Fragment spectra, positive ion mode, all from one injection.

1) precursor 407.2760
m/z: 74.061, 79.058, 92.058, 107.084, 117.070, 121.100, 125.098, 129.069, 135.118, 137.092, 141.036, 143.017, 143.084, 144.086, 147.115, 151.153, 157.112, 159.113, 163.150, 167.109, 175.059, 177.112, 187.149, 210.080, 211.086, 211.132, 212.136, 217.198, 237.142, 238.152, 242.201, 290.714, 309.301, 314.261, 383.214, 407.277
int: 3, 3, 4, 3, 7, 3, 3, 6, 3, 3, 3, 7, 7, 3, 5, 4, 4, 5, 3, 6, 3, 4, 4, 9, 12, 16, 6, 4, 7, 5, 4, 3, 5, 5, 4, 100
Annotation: Tentative composition C24H39O5+. A better scan would help confirm this. Eluted at 8.2 min.

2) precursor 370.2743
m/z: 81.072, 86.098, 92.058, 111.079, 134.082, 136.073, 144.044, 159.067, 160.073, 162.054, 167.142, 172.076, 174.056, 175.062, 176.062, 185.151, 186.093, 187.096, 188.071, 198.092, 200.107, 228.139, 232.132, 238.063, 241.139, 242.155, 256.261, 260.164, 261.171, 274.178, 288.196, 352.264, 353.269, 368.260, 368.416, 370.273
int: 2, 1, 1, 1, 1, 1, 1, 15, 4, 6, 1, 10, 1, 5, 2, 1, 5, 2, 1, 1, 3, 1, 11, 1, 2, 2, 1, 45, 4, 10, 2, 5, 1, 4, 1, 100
annotation: -, -, -, -, -, -, -, -, -, C9H8NO2+, -, C11H10NO+, -, -, -, -, -, -, -, -, C13H14NO+, -, C14H18NO2+, -, -, -, -, C16H22NO2+, -, C17H24NO2+, -, C24H34NO+, -, -, -, C24H36NO2+ (precursor)
Annotation: Tentative composition C24H36NO2+. A better scan would help confirm this. (p = 0.78). Eluted at 8.2 min.

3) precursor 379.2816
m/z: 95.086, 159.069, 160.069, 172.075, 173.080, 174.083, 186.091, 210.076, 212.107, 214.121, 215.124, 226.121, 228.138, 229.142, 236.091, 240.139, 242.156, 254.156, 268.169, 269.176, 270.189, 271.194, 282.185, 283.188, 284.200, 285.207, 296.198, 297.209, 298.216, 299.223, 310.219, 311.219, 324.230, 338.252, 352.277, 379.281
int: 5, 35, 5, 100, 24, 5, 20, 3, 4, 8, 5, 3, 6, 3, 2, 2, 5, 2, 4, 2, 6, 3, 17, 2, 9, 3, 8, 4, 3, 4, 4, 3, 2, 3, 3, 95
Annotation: The ion is C21H40NaO4+. This ion alone may not settle the call. Eluted at 8.5 min.

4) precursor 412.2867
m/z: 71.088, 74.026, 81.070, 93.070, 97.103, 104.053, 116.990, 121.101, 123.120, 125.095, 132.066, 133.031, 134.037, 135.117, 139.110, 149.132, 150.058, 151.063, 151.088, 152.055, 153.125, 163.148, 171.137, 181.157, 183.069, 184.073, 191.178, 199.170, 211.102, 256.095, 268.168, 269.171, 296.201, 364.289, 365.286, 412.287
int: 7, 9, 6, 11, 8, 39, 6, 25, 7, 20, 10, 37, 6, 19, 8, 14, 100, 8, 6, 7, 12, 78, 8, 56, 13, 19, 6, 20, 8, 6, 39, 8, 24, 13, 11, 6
annotation: -, -, C6H9+, C7H9+, -, C4H10NS+, -, C9H13+, -, C8H13O+, C5H10NO3+, C5H9O2S+, -, C10H15+, -, C11H17+, C5H12NO2S+, -, -, -, -, C12H19+, C10H19O2+, C12H21O+, -, -, C14H23+, C12H23O2+, -, -, -, -, -, -, -, C23H42NO3S+ (precursor)
Annotation: Ion C23H42NO3S+, likely [M+H]+ of C23H41NO3S; structure open. (p = 0.73). Eluted at 8.2 min.

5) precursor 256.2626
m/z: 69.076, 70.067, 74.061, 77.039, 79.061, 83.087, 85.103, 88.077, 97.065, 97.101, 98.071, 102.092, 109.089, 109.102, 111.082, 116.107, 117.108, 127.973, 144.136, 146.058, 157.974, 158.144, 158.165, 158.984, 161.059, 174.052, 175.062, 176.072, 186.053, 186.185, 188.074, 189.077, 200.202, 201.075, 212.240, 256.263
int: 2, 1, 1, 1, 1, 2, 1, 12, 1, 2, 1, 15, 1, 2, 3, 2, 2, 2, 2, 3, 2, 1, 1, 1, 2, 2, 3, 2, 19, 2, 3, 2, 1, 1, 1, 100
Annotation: Ion C16H34NO+, likely [M+H]+ of C16H33NO; structure open. Eluted at 8.2 min.

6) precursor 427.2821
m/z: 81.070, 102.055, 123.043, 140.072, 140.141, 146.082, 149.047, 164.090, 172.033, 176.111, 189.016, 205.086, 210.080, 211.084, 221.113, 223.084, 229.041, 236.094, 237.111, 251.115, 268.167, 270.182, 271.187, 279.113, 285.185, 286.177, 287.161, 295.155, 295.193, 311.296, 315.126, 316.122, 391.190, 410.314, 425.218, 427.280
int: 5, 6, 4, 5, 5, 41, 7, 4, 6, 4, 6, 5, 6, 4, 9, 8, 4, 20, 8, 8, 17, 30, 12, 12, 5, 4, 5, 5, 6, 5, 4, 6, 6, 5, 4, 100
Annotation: Low-mass fragments fit 146.082 C6H12NO3+, 102.055 C4H8NO2+, 81.070 C6H9+. No formula scored well. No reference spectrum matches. Eluted at 8.3 min.

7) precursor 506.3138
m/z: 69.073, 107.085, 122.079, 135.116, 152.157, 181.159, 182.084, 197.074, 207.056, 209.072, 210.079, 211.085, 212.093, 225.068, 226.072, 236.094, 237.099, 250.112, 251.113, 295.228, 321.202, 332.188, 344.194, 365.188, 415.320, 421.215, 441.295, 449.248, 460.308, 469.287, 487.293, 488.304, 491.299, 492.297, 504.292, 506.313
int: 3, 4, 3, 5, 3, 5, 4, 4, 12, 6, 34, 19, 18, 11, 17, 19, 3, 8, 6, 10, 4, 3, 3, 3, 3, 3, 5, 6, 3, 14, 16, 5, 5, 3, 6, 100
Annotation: Losses from the precursor: H2O to 488.304, CH2O2 to 460.308. Low-mass fragments fit 107.085 C8H11+. No formula scored well. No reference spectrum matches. Eluted at 8.2 min.

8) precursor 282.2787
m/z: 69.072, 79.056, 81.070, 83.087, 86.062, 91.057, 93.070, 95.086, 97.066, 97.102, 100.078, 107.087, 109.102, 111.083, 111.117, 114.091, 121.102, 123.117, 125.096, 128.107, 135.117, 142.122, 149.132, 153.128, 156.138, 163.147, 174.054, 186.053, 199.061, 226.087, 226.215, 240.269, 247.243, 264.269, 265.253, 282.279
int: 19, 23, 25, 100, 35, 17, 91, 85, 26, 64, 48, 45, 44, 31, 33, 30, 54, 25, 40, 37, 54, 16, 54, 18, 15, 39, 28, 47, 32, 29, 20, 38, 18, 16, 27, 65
annotation: -, -, C6H9+, -, -, -, C7H9+, C7H11+, C6H9O+, C7H13+, -, -, C8H13+, -, C8H15+, C6H12NO+, C9H13+, C9H15+, C8H13O+, C7H14NO+, C10H15+, C8H16NO+, C11H17+, C10H17O+, C9H18NO+, -, -, -, -, -, C14H28NO+, C16H34N+, C18H31+, C18H34N+, C18H33O+, C18H36NO+ (precursor)
Annotation: The ion is C18H36NO+. Class: Fatty Acyls. (p = 1.00). Eluted at 8.4 min.

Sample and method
Sample origin: Pseudomonas aeruginosa
Instrument: impact
Study design: Pseudomonas aeruginosa PAO1 was grown statically for 72 h in nine artificial sputum media formulations and LB to compare secondary metabolite production. Each medium had growth wells and cell-free control wells. A follow-up compared SCFM1 with SCFM1 plus porcine gastric mucin.
Time: 72 h
Medium: Romling artificial sputum medium
Setting: static 24-well plate, 37 C
Porcine gastric mucin % w/v: 0.5
Strain: PAO1
Study: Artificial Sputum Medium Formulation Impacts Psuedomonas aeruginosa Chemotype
